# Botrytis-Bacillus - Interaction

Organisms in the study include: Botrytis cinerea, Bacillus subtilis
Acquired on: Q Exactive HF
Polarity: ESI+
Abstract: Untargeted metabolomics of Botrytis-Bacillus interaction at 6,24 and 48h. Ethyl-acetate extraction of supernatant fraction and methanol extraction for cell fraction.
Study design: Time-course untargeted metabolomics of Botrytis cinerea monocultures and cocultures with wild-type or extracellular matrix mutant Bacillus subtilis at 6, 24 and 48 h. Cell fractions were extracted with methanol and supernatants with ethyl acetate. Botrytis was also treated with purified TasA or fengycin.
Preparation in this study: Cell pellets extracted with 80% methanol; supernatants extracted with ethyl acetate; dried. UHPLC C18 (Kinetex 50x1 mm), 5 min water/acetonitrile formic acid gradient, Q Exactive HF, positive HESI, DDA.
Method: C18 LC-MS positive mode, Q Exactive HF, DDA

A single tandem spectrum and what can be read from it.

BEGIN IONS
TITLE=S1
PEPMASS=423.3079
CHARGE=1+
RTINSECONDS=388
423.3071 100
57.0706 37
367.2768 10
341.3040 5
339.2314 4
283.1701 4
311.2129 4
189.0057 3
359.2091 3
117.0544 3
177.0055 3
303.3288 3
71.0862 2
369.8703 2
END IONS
Low-mass fragments fit 117.0544 C5H9O3+, 71.0862 C5H11+. Formula: undetermined. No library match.
